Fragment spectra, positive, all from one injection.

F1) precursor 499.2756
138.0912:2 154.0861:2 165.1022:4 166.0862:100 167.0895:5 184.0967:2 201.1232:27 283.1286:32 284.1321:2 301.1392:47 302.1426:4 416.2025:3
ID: Tentative composition C23H39N4O8+. Confidence 0.56. Observed at 3.0 min.

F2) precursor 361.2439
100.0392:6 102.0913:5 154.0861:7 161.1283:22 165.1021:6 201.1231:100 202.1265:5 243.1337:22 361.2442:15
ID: [M+H]+ of C16H32N4O5; best candidate, uncertain: CC(=O)N(O)CCCCCNC(=O)CCC(=O)N(O)CCCCCN. Confidence 0.52. Observed at 2.9 min.
Structure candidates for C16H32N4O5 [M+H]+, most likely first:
  CC(=O)N(O)CCCCCNC(=O)CCC(=O)N(O)CCCCCN (0.52)
  none of these (0.48)

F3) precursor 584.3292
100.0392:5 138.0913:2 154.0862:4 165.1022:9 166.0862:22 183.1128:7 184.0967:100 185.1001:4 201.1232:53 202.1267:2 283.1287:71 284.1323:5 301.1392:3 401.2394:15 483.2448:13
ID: Likely formula C27H45N5O9 ([M+H]+, ion C27H46N5O9+). Confidence 0.78. Observed at 3.1 min.

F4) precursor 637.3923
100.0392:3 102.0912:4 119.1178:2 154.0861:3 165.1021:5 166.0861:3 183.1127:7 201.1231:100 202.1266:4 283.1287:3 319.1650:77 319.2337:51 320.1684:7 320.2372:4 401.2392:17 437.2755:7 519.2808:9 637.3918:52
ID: [M+H]+ of C31H52N6O8; best candidate, uncertain: legonoxamine A, NCCCCCN(O)C(=O)CCC(=O)NCCCCCN(O)C(=O)CCC(=O)NCCCCCN(O)C(=O)Cc1ccccc1. Confidence 0.56. Observed at 3.3 min.
Structure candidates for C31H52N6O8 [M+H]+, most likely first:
  legonoxamine A, NCCCCCN(O)C(=O)CCC(=O)NCCCCCN(O)C(=O)CCC(=O)NCCCCCN(O)C(=O)Cc1ccccc1 (0.56)
  none of these (0.44)

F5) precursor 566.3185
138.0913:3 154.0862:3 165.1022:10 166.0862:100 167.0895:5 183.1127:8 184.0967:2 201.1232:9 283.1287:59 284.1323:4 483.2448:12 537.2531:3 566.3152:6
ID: Tentative composition C27H44N5O8+. Another ion of the same compound would help confirm this. Confidence 0.73. Observed at 3.4 min.

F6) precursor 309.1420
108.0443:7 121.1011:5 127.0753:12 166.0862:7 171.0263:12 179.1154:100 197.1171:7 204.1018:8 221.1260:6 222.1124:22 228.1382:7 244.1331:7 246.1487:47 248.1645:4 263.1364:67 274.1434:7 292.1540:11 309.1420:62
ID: Precursor loses CH2O2 to 263.1364. Main product ions: 263.1364 C12H20N2NaO3+, 222.1124 C12H16NO3+, 179.1154 C8H16N2NaO+. Tentative composition C13H22N2NaO5+. Confidence 0.59. Observed at 3.3 min.

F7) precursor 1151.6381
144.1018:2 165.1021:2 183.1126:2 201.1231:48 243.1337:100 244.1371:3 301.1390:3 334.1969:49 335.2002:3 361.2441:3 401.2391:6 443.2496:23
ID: [2M+H]+ of C25H45N5O10; best candidate, uncertain: MFO-1, CC(=O)N(O)CCCCCNC(=O)CCC(=O)N(O)CCCCCNC(=O)CCC(=O)N(O)CCCCC(=O)O. Likely class: Fatty Acyls. Another ion of the same compound would help confirm this. Confidence 0.54. Observed at 2.9 min.

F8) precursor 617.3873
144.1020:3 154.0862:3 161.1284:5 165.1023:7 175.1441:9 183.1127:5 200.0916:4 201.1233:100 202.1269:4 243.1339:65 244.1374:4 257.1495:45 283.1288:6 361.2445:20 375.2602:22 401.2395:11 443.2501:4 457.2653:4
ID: Fragment formulas: 243.1339 C11H19N2O4+, 201.1233 C9H17N2O3+. [M+H]+ of C28H52N6O9; a weak lead is CCC(=O)NCCCCCN(O)C(=O)CCC(=O)NCCCCCN(O)C(=O)CCC(=O)NCCCCCN(O)C(C)=O or something close to it. Confidence 0.52. Observed at 3.1 min.
Structure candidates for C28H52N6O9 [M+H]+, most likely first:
  CCC(=O)NCCCCCN(O)C(=O)CCC(=O)NCCCCCN(O)C(=O)CCC(=O)NCCCCCN(O)C(C)=O (0.31)
  none of these (0.69)

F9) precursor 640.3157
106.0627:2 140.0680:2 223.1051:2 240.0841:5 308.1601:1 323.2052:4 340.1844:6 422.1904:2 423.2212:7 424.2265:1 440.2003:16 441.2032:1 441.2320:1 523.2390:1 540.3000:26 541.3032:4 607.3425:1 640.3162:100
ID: Fragment formulas: 540.3000 C23H43N5NaO8+, 440.2003 C18H31N3NaO8+. Likely formula C27H47N5O11 ([M+Na]+, ion C27H47N5NaO11+). Likely class: Fatty Acyls. Confidence 0.87. Observed at 2.8 min.

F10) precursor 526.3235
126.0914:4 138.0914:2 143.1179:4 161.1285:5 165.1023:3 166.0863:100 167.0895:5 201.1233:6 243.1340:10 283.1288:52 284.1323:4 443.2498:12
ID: Assigned ions: 283.1288 C13H19N2O5+, 166.0863 C9H12NO2+. Likely formula C25H43N5O7 ([M+H]+, ion C25H44N5O7+). Confidence 0.72. Observed at 3.1 min.

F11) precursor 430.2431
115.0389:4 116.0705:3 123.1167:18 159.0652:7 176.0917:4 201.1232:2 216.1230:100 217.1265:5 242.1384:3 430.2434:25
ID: Fragment formulas: 216.1230 C10H18NO4+, 176.0917 C7H14NO4+, 159.0652 C7H11O4+, 123.1167 C9H15+. Likely COC(=O)CCC(=O)OCCN1C(C)(C)CC(OC(=O)CCC(=O)OC)CC1(C)C (C21H35NO8, [M+H]+). Likely class: Carboxylic acids and derivatives. Confidence 0.77. Observed at 3.0 min.
Structure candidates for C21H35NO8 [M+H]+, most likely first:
  COC(=O)CCC(=O)OCCN1C(C)(C)CC(OC(=O)CCC(=O)OC)CC1(C)C (0.77)
  none of these (0.23)

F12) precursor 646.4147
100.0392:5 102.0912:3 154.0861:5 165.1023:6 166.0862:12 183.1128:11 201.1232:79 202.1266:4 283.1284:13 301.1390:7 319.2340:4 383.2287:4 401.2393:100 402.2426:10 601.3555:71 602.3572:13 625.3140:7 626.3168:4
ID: Precursor loses C2H7N to 601.3555. Assigned ions: 601.3555 C27H49N6O9+, 401.2393 C18H33N4O6+, 201.1232 C9H17N2O3+. Likely formula C29H55N7O9 ([M+H]+, ion C29H56N7O9+). Confidence 0.71. Observed at 3.0 min.

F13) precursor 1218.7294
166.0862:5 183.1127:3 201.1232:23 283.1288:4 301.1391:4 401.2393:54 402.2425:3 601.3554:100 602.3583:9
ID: Ion formula C54H100N13O18+; adduct and structure open. Another ion of the same compound would help confirm this. Much of the strong signal is not assigned to this ion. Observed at 3.0 min.

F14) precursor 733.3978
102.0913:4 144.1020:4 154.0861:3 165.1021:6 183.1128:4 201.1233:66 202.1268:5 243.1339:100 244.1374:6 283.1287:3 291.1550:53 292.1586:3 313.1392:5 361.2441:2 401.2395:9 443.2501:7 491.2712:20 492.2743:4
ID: Peaks explained: 401.2395 C18H33N4O6+, 313.1392 C14H21N2O6+, 291.1550 C12H23N2O6+, 243.1339 C11H19N2O4+, 201.1233 C9H17N2O3+, 165.1021 C9H13N2O+. Tentative composition C32H57N6O13+. Confidence 0.57. Observed at 3.1 min.

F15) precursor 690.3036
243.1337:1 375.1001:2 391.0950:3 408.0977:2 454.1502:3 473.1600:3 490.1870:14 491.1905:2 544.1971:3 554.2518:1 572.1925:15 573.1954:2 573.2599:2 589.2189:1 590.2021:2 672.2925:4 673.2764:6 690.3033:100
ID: Precursor loses NH3 to 673.2764, H2O to 672.2925. Observed at 2.9 min.

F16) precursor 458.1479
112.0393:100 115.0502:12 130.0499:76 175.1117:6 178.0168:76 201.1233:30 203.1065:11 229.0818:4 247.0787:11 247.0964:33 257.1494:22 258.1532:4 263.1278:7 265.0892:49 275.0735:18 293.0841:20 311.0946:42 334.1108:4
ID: Low-mass fragments fit 130.0499 C5H8NO3+, 115.0502 C4H7N2O2+, 112.0393 C5H6NO2+. Observed at 3.1 min.

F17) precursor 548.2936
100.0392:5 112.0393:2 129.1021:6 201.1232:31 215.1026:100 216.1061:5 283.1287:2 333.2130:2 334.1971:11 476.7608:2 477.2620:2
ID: Low-mass fragments fit 129.1021 C6H13N2O+. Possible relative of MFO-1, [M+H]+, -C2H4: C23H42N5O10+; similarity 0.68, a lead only. Observed at 3.3 min.

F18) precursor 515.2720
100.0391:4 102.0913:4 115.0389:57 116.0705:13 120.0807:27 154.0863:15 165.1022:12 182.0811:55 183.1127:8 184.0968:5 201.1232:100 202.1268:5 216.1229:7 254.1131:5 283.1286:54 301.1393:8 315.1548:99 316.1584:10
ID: Low-mass fragments fit 165.1022 C9H13N2O+, 154.0863 C8H12NO2+, 120.0807 C8H10N+, 116.0705 C5H10NO2+, 115.0389 C5H7O3+. Tentative formulas, best first: C26H40N2NaO7+ (92% of fragment height). Observed at 3.3 min.

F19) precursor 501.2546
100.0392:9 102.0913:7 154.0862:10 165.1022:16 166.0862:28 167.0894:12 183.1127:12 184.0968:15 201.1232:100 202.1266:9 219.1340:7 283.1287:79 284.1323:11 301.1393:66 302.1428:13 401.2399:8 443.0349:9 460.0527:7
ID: Likely formula C22H36N4O9 ([M+H]+, ion C22H37N4O9+). Confidence 0.86. Observed at 3.1 min.
Structure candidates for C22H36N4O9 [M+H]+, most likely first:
  O=C1CCC(=O)OC(=O)CCC(=O)N(O)CCCCCNC(=O)CCC(=O)N(O)CCCCCN1 (in silico) (0.16)
  none of these (0.84)

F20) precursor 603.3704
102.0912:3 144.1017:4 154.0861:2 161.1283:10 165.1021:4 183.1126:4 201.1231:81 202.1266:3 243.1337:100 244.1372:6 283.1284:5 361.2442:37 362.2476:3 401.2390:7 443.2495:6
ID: [M+H]+ of C27H50N6O9; probably CC(=O)NCCCCCN(O)C(=O)CCC(=O)NCCCCCN(O)C(=O)CCC(=O)NCCCCCN(O)C(C)=O or a near isomer. Confidence 0.73. Observed at 2.9 min.
Structure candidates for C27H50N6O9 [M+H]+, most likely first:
  CC(=O)NCCCCCN(O)C(=O)CCC(=O)NCCCCCN(O)C(=O)CCC(=O)NCCCCCN(O)C(C)=O (0.19)
  none of these (0.81)

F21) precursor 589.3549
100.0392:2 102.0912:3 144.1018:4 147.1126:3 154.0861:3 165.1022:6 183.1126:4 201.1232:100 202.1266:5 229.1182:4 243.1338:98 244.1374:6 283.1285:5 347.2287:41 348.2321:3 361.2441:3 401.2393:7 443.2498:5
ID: Main product ions: 401.2393 C18H33N4O6+, 347.2287 C15H31N4O5+, 243.1338 C11H19N2O4+, 201.1232 C9H17N2O3+. [M+H]+ of C26H48N6O9; a weak lead is CC(=O)N(O)CCCCCNC(=O)CCC(=O)N(O)CCCCCNC(=O)CCC(=O)N(O)CCCCCNC=O or something close to it. Confidence 0.51. Observed at 2.8 min.
Structure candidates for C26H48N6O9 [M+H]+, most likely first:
  CC(=O)N(O)CCCCCNC(=O)CCC(=O)N(O)CCCCCNC(=O)CCC(=O)N(O)CCCCCNC=O (0.15)
  CC(=O)NCCCCN(O)C(=O)CCC(=O)NCCCCCN(O)C(=O)CCC(=O)NCCCCCN(O)C(C)=O (in silico) (0.04)
  CC(=O)N(O)CCCCCNC(=O)CCC(=O)N(O)CCCCCNC(=O)CCC(=O)NCCCCC(N)C(=O)O (in silico) (0.03)
  none of these (0.78)

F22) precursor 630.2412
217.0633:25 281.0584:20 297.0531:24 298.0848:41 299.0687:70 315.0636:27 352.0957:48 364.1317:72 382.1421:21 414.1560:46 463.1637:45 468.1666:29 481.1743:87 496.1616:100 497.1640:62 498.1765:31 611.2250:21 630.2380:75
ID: Tentative formulas, best first: C32H37N3NaO9+ (100% of fragment height). Observed at 2.8 min.

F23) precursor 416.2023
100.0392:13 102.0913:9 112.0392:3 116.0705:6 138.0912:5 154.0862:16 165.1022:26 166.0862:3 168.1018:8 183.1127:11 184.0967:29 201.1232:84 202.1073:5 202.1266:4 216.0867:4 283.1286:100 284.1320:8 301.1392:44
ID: Likely formula C18H29N3O8 ([M+H]+, ion C18H30N3O8+). Confidence 0.76. Observed at 3.0 min.

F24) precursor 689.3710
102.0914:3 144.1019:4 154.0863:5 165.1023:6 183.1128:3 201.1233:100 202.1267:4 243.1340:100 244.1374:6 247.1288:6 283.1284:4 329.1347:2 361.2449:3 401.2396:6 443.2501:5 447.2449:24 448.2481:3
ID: Low-mass fragments fit 165.1023 C9H13N2O+, 154.0863 C8H12NO2+. Observed at 3.1 min.

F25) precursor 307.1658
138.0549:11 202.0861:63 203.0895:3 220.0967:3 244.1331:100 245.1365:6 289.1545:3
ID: Peaks explained: 244.1331 C15H18NO2+, 202.0861 C12H12NO2+. Tentative composition C16H23N2O4+. Confidence 0.64. Observed at 3.2 min.

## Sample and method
Source: Streptomyces sp.
Mass spectrometer: Q Exactive
Medium: ISP-2 agar
Method: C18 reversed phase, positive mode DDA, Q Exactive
Extract: methanol
Time: 14 days
Material: culture extract
Title: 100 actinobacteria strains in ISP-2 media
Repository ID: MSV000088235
